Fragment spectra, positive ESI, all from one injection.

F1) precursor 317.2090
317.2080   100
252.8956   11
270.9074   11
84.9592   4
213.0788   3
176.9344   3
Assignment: Tentative composition C18H30NaO3+. This ion alone may not settle the call. Observed at 7.3 min.

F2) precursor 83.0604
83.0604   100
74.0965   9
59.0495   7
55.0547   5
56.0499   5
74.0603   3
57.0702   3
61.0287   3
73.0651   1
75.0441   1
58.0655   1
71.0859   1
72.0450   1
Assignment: Tentative composition C4H7N2+. Observed at 7.4 min.

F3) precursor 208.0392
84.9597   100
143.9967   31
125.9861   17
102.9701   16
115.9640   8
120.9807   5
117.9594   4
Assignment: Reads as calcium adduct ion (CaC7H10N3O2+). Observed at 7.4 min.

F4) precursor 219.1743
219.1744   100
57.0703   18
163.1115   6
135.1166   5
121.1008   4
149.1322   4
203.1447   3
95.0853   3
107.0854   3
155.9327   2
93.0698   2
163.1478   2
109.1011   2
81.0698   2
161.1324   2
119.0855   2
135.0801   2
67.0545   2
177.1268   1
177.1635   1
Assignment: Ion C15H23O+, likely [M+H]+ of C15H22O; structure open. Observed at 7.4 min.
Peak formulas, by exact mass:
219.1744 C15H23O+ precursor
177.1635 C13H21+ (loss of C2H2O)
177.1268 C12H17O+ (loss of C3H6)
163.1478 C12H19+ (loss of C3H4O)
163.1115 C11H15O+ (loss of C4H8)
161.1324 C12H17+ (loss of C3H6O)
149.1322 C11H17+ (loss of C4H6O)
135.1166 C10H15+ (loss of C5H8O)
135.0801 C9H11O+ (loss of C6H12)
121.1008 C9H13+ (loss of C6H10O)
119.0855 C9H11+
109.1011 C8H13+
107.0854 C8H11+
95.0853 C7H11+
93.0698 C7H9+
81.0698 C6H9+
67.0545 C5H7+
57.0703 C4H9+
Chance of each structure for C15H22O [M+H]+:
3,5-Di-tert-butylbenzaldehyde, CC(C)(C)c1cc(C=O)cc(C(C)(C)C)c1: 0.16
not listed: 0.84

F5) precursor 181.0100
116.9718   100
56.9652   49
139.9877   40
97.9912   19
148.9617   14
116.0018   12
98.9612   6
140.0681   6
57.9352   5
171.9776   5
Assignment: Likely inorganic or metal-containing ion. Observed at 7.4 min.

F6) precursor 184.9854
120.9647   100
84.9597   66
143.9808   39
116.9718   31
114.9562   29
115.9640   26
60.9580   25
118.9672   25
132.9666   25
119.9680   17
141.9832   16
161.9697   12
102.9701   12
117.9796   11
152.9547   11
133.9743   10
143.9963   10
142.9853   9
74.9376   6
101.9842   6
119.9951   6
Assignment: Likely inorganic or metal-containing ion. Observed at 7.4 min.

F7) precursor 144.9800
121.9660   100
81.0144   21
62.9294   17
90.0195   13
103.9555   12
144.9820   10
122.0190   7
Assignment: Likely inorganic or metal-containing ion. This scan alone may not settle the call. Observed at 7.4 min.

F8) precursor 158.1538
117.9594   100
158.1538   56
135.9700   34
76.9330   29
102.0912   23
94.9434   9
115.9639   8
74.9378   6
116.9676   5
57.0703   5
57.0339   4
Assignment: Tentative composition C9H20NO+. Much of the strong signal is not assigned to this ion. Observed at 7.5 min.

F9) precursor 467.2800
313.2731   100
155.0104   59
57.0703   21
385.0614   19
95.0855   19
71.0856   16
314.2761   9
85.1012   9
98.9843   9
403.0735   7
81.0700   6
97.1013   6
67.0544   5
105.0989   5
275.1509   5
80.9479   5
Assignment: Fragments with one fitting formula: 97.1013 C7H13+, 95.0855 C7H11+, 85.1012 C6H13+, 81.0700 C6H9+, 71.0856 C5H11+, 67.0544 C5H7+, 57.0703 C4H9+. No confident formula. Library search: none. Observed at 7.5 min.

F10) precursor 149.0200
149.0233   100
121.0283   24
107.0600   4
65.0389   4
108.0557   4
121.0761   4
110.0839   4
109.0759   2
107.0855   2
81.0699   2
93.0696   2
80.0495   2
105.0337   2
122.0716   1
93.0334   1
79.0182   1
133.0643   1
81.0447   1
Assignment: Fragments with one fitting formula: 93.0334 C6H5O+, 79.0182 C5H3O+, 65.0389 C5H5+. No confident formula. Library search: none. Observed at 7.5 min.

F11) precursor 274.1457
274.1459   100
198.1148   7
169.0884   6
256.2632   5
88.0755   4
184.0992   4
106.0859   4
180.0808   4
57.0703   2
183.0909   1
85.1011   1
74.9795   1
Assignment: Fragments with one fitting formula: 106.0859 C4H12NO2+, 88.0755 C4H10NO+, 85.1011 C6H13+, 57.0703 C4H9+. No confident formula. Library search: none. Observed at 7.5 min.

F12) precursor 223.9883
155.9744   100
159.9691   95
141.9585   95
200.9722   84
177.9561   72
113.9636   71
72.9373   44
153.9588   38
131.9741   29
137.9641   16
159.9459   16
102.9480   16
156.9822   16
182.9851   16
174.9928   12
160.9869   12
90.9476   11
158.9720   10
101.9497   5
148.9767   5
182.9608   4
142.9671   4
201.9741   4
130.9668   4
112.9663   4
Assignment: Likely inorganic or metal-containing ion. Observed at 7.5 min.

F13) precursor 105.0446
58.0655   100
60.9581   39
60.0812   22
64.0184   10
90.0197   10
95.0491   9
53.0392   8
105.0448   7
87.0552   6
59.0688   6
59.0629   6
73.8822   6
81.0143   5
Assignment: Fragments with one fitting formula: 64.0184 C4H2N+, 53.0392 C4H5+. No confident formula. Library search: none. Observed at 7.5 min.

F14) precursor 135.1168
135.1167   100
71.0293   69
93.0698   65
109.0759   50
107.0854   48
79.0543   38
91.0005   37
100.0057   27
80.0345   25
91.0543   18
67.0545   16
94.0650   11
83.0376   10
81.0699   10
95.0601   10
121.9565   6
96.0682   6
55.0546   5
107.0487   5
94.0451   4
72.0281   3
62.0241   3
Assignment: The ion is C10H15+. Observed at 7.5 min.

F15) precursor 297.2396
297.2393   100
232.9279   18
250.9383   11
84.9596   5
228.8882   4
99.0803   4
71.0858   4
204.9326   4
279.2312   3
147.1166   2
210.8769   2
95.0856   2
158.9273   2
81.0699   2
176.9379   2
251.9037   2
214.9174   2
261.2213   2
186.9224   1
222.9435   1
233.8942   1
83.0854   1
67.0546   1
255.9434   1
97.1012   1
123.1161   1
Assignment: The ion is C16H34NaO3+. This ion alone may not settle the call. Observed at 7.5 min.

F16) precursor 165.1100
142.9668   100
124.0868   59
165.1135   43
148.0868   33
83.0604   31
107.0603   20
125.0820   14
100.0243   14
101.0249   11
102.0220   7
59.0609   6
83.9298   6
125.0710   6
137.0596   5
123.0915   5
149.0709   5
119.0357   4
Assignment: Fragments with one fitting formula: 83.0604 C4H7N2+, 59.0609 C2H7N2+. No confident formula. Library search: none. Observed at 7.5 min.

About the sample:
Organism: Escherichia coli
Instrument: Q Exactive
Preparation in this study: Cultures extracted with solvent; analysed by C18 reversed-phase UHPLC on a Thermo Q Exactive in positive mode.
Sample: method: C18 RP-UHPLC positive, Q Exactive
Title: cheese cultures - Jan 2018
